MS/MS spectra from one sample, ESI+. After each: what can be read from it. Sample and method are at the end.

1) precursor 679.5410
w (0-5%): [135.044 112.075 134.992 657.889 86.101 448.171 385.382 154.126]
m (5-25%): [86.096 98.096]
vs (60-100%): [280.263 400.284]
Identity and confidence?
Formula candidates: C43H71N2O4+ 0.65. Under C43H71N2O4+: fragments: 400.284 C25H38NO3+, 280.263 C18H34NO+, 135.044 C8H7O2+, 112.075 C6H10NO+, 98.096 C6H12N+, 86.096 C5H12N+. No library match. RT = 14.7 min

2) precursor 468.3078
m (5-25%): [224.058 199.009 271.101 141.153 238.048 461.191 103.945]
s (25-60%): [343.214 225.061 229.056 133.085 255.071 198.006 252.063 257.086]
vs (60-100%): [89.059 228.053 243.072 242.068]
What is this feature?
Ion formula C27H43NNaO4+; adduct and structure open. This ion alone may not settle the call. RT = 15.0 min

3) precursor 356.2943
m (5-25%): [70.065 [C4H8N+] 93.070 [C7H9+] 67.054 [C5H7+] 81.070 [C6H9+] 91.055 [C7H7+] 95.086 [C7H11+] 79.054 [C6H7+] 135.045 105.070 [C8H9+] 124.076 [C7H10NO+] 119.086 [C9H11+] 107.086 [C8H11+] 140.108 145.102 69.070 [C5H9+] 154.123 [C9H16NO+] 159.118 131.086 [C10H11+] 133.101 [C10H13+] 109.101 [C8H13+]]
vs (60-100%): [72.081 [C4H10N+] 98.060 [C5H8NO+]]
What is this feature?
Tentatively the lipid FA 20:5 amide of pyrrolidine (C24H37NO, [M+H]+). Confidence 0.77. RT = 15.0 min

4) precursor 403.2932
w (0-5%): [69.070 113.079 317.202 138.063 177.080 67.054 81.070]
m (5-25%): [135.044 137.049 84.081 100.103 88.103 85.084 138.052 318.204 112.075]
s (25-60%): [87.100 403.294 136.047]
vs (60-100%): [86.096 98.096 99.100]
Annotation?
Fragments with one fitting formula: 112.075 C6H10NO+, 98.096 C6H12N+, 86.096 C5H12N+, 84.081 C5H10N+. No formula scored well. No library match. RT = 14.8 min

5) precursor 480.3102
w (0-5%): [119.085 [C9H11+] 123.117 [C9H15+] 175.075 190.026 177.164]
m (5-25%): [70.065 [C4H8N+] 234.112 [C13H16NO3+] 179.070 [C10H11O3+] 272.199 [C18H26NO+] 328.262 [C22H34NO+] 95.085 [C7H11+] 121.101 [C9H13+] 107.085 [C8H11+] 147.117 [C11H15+] 81.070 [C6H9+] 229.195 [C17H25+]]
s (25-60%): [126.091 [C7H12NO+] 72.081 [C4H10N+]]
vs (60-100%): [205.049 [C11H9O4+] 276.123 [C15H18NO4+] 98.060 [C5H8NO+] 165.054 [C9H9O3+]]
Best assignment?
Best ion formula, uncertain: C30H42NO4+. Confidence 0.83. RT = 14.6 min

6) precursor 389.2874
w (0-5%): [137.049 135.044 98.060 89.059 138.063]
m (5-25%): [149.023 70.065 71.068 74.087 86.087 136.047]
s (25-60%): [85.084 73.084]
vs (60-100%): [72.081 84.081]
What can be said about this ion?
Ion C24H38NO3+, likely [M+H]+ of C24H37NO3; structure open. The selected precursor is its M+1 isotope peak. Confidence 0.89. RT = 14.5 min

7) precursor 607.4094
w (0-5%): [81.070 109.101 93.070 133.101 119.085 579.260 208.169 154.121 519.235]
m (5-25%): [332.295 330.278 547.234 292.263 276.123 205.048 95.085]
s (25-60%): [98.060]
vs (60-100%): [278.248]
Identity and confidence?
Fragments with one fitting formula: 98.060 C5H8NO+, 95.085 C7H11+. No formula scored well. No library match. RT = 14.4 min

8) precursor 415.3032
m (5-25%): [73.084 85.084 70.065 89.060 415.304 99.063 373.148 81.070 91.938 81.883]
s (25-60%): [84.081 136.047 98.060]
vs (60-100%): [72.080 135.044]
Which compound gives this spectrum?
Fragments with one fitting formula: 98.060 C5H8NO+, 89.060 C4H9O2+, 84.081 C5H10N+, 81.070 C6H9+, 72.080 C4H10N+, 70.065 C4H8N+. No formula scored well. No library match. RT = 14.9 min

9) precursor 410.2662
s (25-60%): [98.060 [C5H8NO+] 72.081 [C4H10N+] 202.913 258.178]
vs (60-100%): [135.044 [C8H7O2+] 84.081 [C5H10N+]]
Best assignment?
Best ion formula, uncertain: C24H37NNaO3+. This ion alone may not settle the call. Confidence 0.84. RT = 14.5 min

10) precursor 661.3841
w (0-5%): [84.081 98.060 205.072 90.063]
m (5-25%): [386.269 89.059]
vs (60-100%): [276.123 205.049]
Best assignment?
Fragments with one fitting formula: 89.059 C4H9O2+. Formula candidates: C39H53N2O7+ 0.22. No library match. RT = 14.3 min

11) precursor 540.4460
w (0-5%): [91.064 87.044 [C4H7O2+] 177.112 178.115 434.944 325.926 92.045 232.118 93.038 118.947]
m (5-25%): [90.063 134.089 135.090]
s (25-60%): [133.086]
vs (60-100%): [89.059]
Best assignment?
Ion C28H62NO8+, likely [M+NH4]+ of C28H58O8; structure open. Likely class: Organooxygen compounds. Confidence 0.88. RT = 15.0 min.
Ranked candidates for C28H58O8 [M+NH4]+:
- CCCCCCCCCCCCCCOCCOCCOCCOCCOCCOCCOCCO (0.20)
- CCCCCCCCCCCCC(C)OCCOCCOCCOCCOCCOCCOCCO (in silico) (0.08)
- something else (0.72)

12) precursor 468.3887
w (0-5%): [108.078 283.174]
m (5-25%): [341.207 177.111 87.044 [C4H7O2+]]
s (25-60%): [133.085]
vs (60-100%): [89.059]
What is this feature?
Ion C24H54NO7+, likely [M+NH4]+ of C24H50O7; structure open. Likely class: Organooxygen compounds. Confidence 0.87. RT = 15.0 min.
Ranked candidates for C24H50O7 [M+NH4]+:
- Hexaethylene glycol monododecyl ether, CCCCCCCCCCCCOCCOCCOCCOCCOCCOCCO (0.09)
- CCCCCCCCCCC(C)OCCOCCOCCOCCOCCOCCO (in silico) (0.05)
- CCCCCCCC(CCCC)OCCOCCOCCOCCOCCOCCO (0.04)
- something else (0.82)

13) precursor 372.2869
w (0-5%): [89.060 69.070 [C5H9+] 73.028 [C3H5O2+] 258.920]
m (5-25%): [112.075 [C6H10NO+] 72.081 [C4H10N+] 165.055 259.204 [C16H28NaO+] 84.080 [C5H10N+]]
s (25-60%): [98.096 [C6H12N+] 86.096 [C5H12N+] 135.044 [C8H7O2+]]
vs (60-100%): [372.288 [C22H39NNaO2+ precursor]]
What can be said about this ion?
Ion C22H39NNaO2+, likely [M+Na]+ of C22H39NO2; structure open. This ion alone may not settle the call. Confidence 0.90. RT = 14.3 min

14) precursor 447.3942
w (0-5%): [121.101 95.085 109.101 348.375 348.276 239.225 67.054 82.064]
m (5-25%): [70.065 [C4H8N+] 447.393 [C28H51N2O2+ precursor] 98.059 [C5H8NO+]]
s (25-60%): [376.321 [C24H42NO2+ loss of C4H9N]]
vs (60-100%): [348.325 [C23H42NO+ loss of C5H9NO] 72.080 [C4H10N+]]
What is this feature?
Best ion formula, uncertain: C28H51N2O2+. Confidence 0.82. RT = 14.6 min

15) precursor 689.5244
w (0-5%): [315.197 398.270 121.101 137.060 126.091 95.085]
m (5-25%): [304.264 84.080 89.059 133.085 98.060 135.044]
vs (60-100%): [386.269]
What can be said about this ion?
Best ion formula, uncertain: C34H74NO12+. The selected precursor is its M+1 isotope peak. RT = 14.3 min

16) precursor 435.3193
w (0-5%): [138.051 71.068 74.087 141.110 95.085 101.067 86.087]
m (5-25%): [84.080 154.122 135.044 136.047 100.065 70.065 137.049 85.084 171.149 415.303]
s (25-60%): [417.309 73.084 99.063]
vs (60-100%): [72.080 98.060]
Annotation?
Mass differences fit H2O to 417.309. Fragments with one fitting formula: 171.149 C9H19N2O+, 154.122 C9H16NO+, 98.060 C5H8NO+, 84.080 C5H10N+, 72.080 C4H10N+, 70.065 C4H8N+. Formula candidates: C23H44N2NaO4+ 0.12. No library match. RT = 14.3 min

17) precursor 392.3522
w (0-5%): [85.085 97.101 [C7H13+] 149.024 392.356 123.118 93.070 135.117 121.101]
m (5-25%): [84.081 [C5H10N+] 95.086 [C7H11+] 81.070 [C6H9+] 374.345 112.076 [C6H10NO+] 72.081 [C4H10N+] 69.070 [C5H9+] 67.054 [C5H7+] 109.102 [C8H13+] 73.084 83.086 [C6H11+]]
vs (60-100%): [86.097 [C5H12N+]]
Best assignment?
Tentatively the lipid FA 20:2;O amide of piperidine (C25H45NO2, [M+H]+). Confidence 0.61. RT = 14.5 min

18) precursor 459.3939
w (0-5%): [81.070 [C6H9+] 121.101 [C9H13+] 303.232 [C20H31O2+] 67.054 275.237 356.294 69.070 135.117 107.085 109.101]
m (5-25%): [388.321 [C25H42NO2+ loss of C4H9N] 98.060 [C5H8NO+] 459.394 [C29H51N2O2+ precursor] 70.065 [C4H8N+] 84.080 [C5H10N+] 112.075 [C6H10NO+] 95.085 [C7H11+]]
s (25-60%): [360.325 [C24H42NO+ loss of C5H9NO] 86.096 [C5H12N+] 72.080 [C4H10N+] 374.305 [C24H40NO2+ loss of C5H11N]]
vs (60-100%): [346.310 [C23H40NO+]]
Annotation?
Ion C29H51N2O2+, likely [M+H]+ of C29H50N2O2; structure open. Likely class: Steroids and steroid derivatives. Confidence 0.84. RT = 14.9 min.
Ranked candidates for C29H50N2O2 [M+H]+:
- CC12CC(N3CCCCC3)C(O)CC1CCC1C2CCC2(C)C(O)C(N3CCCCC3)CC12 (0.47)
- something else (0.53)

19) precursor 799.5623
w (0-5%): [702.365 400.223 671.301 87.099]
m (5-25%): [86.096 [C5H12N+] 112.075 [C6H10NO+] 135.044 [C8H7O2+] 98.096 [C6H12N+]]
vs (60-100%): [400.284 [C25H38NO3+] 401.287 [C22H41O6+]]
What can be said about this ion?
Ion C50H75N2O6+, likely [2M+H]+ of C25H37NO3; structure open. Likely class: Benzodioxoles. This ion alone may not settle the call. Confidence 0.80. RT = 14.7 min

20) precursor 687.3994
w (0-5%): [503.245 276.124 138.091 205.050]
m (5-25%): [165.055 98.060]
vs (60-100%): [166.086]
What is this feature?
Fragments with one fitting formula: 166.086 C9H12NO2+, 98.060 C5H8NO+. No formula scored well. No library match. RT = 14.6 min

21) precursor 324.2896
w (0-5%): [114.091 [C6H12NO+] 67.054 [C5H7+] 69.070 109.101 142.086 83.085 324.290 [C20H38NO2+ precursor]]
m (5-25%): [306.280 [C20H36NO+ loss of H2O] 70.065 [C4H8N+] 95.085 [C7H11+] 140.107 [C8H14NO+] 81.069 [C6H9+] 154.122 [C9H16NO+]]
vs (60-100%): [72.080 [C4H10N+] 98.060 [C5H8NO+]]
Best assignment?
Tentatively the lipid FA 16:1;O amide of pyrrolidine (C20H37NO2, [M+H]+). Confidence 0.61. RT = 14.4 min

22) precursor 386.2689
w (0-5%): [123.044 [C7H7O2+] 147.080 [C10H11O+] 161.060 [C10H9O2+] 175.075 [C11H11O2+] 133.065 163.075 177.091 140.107 149.060 95.085 81.070 126.091]
m (5-25%): [386.270 [C24H36NO3+ precursor] 70.065 [C4H8N+] 137.060 [C8H9O2+] 315.196 [C20H27O3+ loss of C4H9N]]
s (25-60%): [98.060 [C5H8NO+]]
vs (60-100%): [84.080 [C5H10N+] 72.080 [C4H10N+] 135.044 [C8H7O2+]]
Identity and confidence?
[M+H]+ of C24H35NO3; a weak lead is O=C(CCCCCCCCCCC=Cc1ccc2c(c1)OCO2)N1CCCC1 or something close to it. Likely class: Benzodioxoles. Confidence 0.52. RT = 14.9 min.
Ranked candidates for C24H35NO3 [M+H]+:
- O=C(CCCCCCCCCCC=Cc1ccc2c(c1)OCO2)N1CCCC1 (0.44)
- something else (0.56)

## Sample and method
Organism or sample type: Piper
Instrument: Orbitrap ID-X
Preparation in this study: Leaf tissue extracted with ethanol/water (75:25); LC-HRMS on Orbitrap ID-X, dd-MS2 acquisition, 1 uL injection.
Material: leaf
Extract: ethanol/water 75:25
Method: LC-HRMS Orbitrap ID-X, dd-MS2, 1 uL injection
Project: Piper Plants LC-HRMS Screening
Accession: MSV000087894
